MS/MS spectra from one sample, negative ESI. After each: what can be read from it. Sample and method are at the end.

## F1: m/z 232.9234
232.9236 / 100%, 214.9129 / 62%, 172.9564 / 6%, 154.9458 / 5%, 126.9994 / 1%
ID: Likely inorganic or metal-containing ion. tR 4.5 min. CE 30.

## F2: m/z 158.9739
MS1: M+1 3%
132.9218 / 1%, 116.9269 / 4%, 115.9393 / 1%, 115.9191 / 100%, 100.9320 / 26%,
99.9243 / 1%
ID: Likely inorganic or metal-containing ion. tR 4.5 min. CE 30.

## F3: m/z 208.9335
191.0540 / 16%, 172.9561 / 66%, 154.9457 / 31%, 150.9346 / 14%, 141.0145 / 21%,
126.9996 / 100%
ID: Best ion formula, uncertain: C7H4Cl3O-. This scan alone may not settle the call. Some main peaks are unassigned, so the spectrum may be mixed. tR 4.5 min. CE 30.

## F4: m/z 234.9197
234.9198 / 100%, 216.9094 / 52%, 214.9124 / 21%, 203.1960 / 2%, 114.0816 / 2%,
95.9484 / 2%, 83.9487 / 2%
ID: Likely inorganic or metal-containing ion. tR 4.5 min. CE 30.

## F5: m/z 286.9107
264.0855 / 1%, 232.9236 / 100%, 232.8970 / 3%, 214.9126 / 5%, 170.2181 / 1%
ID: Likely metal adduct ion. tR 4.5 min. CE 30.

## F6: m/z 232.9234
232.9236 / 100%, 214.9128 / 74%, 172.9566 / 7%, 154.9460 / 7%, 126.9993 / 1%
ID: Likely inorganic or metal-containing ion. tR 4.5 min. CE 30.

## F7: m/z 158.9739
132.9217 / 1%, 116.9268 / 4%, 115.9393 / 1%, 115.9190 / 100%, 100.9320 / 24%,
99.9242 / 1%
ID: Likely inorganic or metal-containing ion. tR 4.5 min. CE 30.

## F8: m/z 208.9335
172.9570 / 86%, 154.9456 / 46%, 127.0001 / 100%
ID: Best ion formula, uncertain: C7H4Cl3O-. This scan alone may not settle the call. tR 4.5 min. CE 30.

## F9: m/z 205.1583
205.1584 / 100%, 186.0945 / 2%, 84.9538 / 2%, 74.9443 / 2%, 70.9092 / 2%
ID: Best ion formula, uncertain: C14H21O-. This scan alone may not settle the call. tR 4.5 min. CE 30.

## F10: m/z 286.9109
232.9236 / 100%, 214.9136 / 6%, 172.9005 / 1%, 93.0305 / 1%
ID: Likely inorganic or metal-containing ion. This scan alone may not settle the call. tR 4.5 min. CE 30.

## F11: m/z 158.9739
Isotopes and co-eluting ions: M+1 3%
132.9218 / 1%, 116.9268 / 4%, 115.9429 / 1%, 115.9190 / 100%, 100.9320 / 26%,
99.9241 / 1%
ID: Likely inorganic or metal-containing ion. tR 4.6 min. CE 30.

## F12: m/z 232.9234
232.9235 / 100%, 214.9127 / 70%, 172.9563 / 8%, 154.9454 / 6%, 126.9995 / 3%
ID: Likely inorganic or metal-containing ion. tR 4.6 min. CE 30.

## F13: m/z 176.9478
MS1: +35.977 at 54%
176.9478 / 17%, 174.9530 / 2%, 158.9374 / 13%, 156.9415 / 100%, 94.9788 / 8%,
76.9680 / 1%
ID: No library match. No formula scored well. Neutral losses: H2O to 158.9374, HF to 156.9415. tR 4.6 min. CE 30.

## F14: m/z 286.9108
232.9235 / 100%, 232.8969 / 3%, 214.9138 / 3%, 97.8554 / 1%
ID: Likely metal adduct ion. tR 4.6 min. CE 30.

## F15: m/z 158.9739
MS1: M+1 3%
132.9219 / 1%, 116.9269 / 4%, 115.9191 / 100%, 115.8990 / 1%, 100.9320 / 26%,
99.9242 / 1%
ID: Likely inorganic or metal-containing ion. tR 4.6 min. CE 30.

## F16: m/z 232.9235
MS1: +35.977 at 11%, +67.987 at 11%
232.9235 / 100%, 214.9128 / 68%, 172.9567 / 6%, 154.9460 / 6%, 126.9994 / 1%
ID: Likely inorganic or metal-containing ion. tR 4.6 min. CE 30.

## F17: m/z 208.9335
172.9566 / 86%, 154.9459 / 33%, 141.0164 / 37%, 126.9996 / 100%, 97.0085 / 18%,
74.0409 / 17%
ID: Best ion formula, uncertain: C7H4Cl3O-. This scan alone may not settle the call. Some main peaks are unassigned, so the spectrum may be mixed. tR 4.6 min. CE 30.

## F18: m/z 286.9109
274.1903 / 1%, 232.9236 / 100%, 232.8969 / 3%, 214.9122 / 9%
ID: Likely metal adduct ion. tR 4.6 min. CE 30.

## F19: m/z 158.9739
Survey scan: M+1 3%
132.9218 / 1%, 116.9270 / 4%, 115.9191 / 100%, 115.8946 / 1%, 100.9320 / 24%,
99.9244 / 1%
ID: Likely inorganic or metal-containing ion. tR 4.6 min. CE 30.

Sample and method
Sample origin: Homo sapiens
Acquired on: Thermo Q Exactive Plus Orbitrap
Material: jejunum lumen supernatant
Method: CSH, negative mode
Time: time point 3
Sample metadata: factor: Time point 3
Dataset: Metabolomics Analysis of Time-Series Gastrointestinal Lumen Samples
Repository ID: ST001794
